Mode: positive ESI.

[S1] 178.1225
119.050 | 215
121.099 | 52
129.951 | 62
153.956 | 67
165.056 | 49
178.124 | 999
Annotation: Composition C11H16NO+; not identified further. This scan alone may not settle the call. It comes off at 6.2 min.

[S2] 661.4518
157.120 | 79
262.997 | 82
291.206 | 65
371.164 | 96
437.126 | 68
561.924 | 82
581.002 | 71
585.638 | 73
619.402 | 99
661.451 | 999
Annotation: Tentative composition C35H65O11+. This scan alone may not settle the call. It comes off at 6.2 min.

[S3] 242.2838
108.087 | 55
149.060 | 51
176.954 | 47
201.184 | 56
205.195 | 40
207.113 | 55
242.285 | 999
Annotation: Tentative composition C16H36N+. It comes off at 6.3 min.

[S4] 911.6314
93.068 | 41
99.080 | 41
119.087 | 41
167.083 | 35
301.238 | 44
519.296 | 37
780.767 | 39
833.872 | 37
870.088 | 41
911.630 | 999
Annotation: Tentative composition C45H92NaO16+. Another ion of the same compound would help confirm this. It comes off at 6.3 min.

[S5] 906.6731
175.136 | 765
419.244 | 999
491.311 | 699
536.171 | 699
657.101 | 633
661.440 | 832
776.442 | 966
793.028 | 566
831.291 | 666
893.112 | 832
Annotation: Tentative composition C45H96NO16+. This scan alone may not settle the call. It comes off at 6.3 min.

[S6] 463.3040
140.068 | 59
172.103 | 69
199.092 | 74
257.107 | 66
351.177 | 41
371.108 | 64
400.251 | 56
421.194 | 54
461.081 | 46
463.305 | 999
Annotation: Tentative composition C25H44NaO6+. Another ion of the same compound would help confirm this. It comes off at 6.4 min.

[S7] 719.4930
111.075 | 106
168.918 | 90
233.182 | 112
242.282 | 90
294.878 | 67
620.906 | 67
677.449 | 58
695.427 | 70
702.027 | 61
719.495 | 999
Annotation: Tentative composition C36H72NaO12+. Another ion of the same compound would help confirm this. It comes off at 6.5 min.

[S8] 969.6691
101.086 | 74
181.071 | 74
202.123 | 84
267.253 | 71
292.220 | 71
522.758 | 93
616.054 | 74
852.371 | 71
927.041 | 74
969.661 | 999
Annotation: Tentative composition C48H98NaO17+. Another ion of the same compound would help confirm this. It comes off at 6.6 min.

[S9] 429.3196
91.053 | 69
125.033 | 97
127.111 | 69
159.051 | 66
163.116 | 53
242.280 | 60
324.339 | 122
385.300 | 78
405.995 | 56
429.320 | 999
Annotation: Tentative composition C24H45O6+. This scan alone may not settle the call. It comes off at 6.6 min.

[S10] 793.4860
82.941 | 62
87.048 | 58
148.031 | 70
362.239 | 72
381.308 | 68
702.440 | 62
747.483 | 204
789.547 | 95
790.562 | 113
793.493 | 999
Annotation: Tentative composition C38H74NaO15+. Another ion of the same compound would help confirm this. It comes off at 6.7 min.

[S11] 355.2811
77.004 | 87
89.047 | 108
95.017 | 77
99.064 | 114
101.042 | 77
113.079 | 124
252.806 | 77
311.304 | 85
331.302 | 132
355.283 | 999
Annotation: Tentative composition C19H40NaO4+. Another ion of the same compound would help confirm this. It comes off at 6.7 min.

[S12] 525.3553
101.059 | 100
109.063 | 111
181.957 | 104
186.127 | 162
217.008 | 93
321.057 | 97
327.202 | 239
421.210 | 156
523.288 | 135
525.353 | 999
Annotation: Tentative composition C33H49O5+. This scan alone may not settle the call. It comes off at 6.7 min.

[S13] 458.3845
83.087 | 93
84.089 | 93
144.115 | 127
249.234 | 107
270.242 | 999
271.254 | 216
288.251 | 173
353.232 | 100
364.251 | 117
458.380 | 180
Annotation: Tentative composition C26H52NO5+. (p = 0.81). It comes off at 6.8 min.
Peak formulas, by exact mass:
458.380 precursor
288.251 C16H34NO3+ (C10H18O2 lost)
270.242 C16H32NO2+ (C10H20O3 lost)

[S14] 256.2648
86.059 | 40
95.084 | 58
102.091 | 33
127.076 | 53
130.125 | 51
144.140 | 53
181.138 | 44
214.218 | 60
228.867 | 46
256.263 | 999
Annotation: Tentative composition C16H34NO+. This scan alone may not settle the call. It comes off at 7.0 min.

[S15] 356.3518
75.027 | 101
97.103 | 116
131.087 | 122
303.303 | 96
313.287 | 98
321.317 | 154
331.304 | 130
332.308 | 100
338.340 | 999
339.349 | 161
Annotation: Likely formula C22H45NO2 ([M+H]+, ion C22H46NO2+). (p = 0.71). It comes off at 7.1 min.
Peak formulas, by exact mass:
338.340 C22H44NO+ (H2O lost)
303.303 C22H39+ (2 H2O + NH3 lost)

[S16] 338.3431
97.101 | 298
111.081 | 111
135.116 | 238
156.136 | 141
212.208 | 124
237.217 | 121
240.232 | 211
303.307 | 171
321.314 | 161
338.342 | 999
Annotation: Composition C22H44NO+; not identified further. This scan alone may not settle the call. It comes off at 7.1 min.

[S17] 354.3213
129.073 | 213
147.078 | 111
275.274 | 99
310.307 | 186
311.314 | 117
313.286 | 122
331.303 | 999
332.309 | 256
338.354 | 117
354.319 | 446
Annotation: Neutral losses: HNCO to 311.314. It comes off at 7.2 min.

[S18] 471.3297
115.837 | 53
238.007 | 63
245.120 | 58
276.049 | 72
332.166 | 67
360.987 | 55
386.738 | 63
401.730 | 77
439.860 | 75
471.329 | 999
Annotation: Tentative composition C24H48NaO7+. Another ion of the same compound would help confirm this. It comes off at 7.3 min.

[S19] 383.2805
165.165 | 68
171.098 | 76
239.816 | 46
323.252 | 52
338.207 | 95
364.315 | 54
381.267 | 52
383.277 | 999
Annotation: Tentative composition C22H39O5+. This scan alone may not settle the call. It comes off at 7.4 min.

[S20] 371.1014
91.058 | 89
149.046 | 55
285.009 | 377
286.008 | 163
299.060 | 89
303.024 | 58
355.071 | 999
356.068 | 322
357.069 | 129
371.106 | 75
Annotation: Likely siloxane background ion. (p = 0.95). It comes off at 7.6 min.

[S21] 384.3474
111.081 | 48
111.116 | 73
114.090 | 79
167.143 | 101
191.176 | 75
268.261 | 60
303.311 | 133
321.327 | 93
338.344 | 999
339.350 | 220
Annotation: Composition C23H46NO3+; not identified further. This scan alone may not settle the call. It comes off at 7.7 min.

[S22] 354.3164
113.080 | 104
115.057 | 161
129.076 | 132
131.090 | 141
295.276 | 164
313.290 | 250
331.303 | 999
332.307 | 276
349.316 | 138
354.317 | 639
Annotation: No confident match or formula. It comes off at 7.8 min.

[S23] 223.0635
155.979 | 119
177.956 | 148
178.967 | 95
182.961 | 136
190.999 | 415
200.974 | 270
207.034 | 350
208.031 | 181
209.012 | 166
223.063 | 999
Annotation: Tentative composition C9H19S3+. This scan alone may not settle the call. Much of the strong signal is not assigned to this ion. It comes off at 8.1 min.

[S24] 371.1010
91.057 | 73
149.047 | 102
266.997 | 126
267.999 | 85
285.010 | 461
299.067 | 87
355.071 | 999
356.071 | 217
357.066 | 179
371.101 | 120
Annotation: Likely siloxane background ion. (p = 0.95). It comes off at 8.1 min.

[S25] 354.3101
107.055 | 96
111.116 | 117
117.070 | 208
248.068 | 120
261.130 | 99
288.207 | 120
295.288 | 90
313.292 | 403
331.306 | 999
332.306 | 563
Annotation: Small ions: 117.070 C9H9+, 111.116 C8H15+. It comes off at 8.2 min.

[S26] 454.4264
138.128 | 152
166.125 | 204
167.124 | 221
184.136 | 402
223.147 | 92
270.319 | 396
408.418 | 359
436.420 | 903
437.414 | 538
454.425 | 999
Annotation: Tentative composition C28H56NO3+. This scan alone may not settle the call. It comes off at 8.3 min.

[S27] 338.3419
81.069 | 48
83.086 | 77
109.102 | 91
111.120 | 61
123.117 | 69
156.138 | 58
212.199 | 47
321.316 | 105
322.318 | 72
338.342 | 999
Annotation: A weak lead: FA 22:1 amide, C22H43NO, [M+H]+. It comes off at 8.3 min.

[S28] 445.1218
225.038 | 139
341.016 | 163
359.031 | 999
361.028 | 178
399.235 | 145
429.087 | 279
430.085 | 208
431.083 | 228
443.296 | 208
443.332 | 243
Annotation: Tentative composition C20H26KN2O5S+. This scan alone may not settle the call. Much of the strong signal is not assigned to this ion. It comes off at 8.6 min.

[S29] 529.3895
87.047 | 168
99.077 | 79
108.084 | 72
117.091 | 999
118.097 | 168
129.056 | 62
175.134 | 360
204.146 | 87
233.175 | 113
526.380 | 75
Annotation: Tentative composition C33H53O5+. This scan alone may not settle the call. (p = 0.81). It comes off at 8.6 min.
Peak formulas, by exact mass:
233.175 C12H25O4+
117.091 C6H13O2+

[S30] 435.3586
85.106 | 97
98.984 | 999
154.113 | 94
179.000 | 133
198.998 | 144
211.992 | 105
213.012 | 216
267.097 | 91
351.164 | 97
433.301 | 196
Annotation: Tentatively Tris(2-ethylhexyl)phosphate, CCCCC(CC)COP(=O)(OCC(CC)CCCC)OCC(CC)CCCC or a related isomer (C24H51O4P, [M+H]+). Likely class: Organic phosphoric acids and derivatives. (p = 0.63). It comes off at 8.6 min.
Ranked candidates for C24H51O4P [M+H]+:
Tris(2-ethylhexyl)phosphate, CCCCC(CC)COP(=O)(OCC(CC)CCCC)OCC(CC)CCCC 0.43
didodecyl hydrogen phosphate, CCCCCCCCCCCCOP(=O)(O)OCCCCCCCCCCCC 0.07
trioctyl phosphate, CCCCCCCCOP(=O)(OCCCCCCCC)OCCCCCCCC 0.04
something else 0.46
Peak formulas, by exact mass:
98.984 H4O4P+

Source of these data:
Mass spectrometer: maXis
Study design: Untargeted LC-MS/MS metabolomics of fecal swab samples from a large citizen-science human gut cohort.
Run type: blank
Title: AmericanGut3K dataset
MassIVE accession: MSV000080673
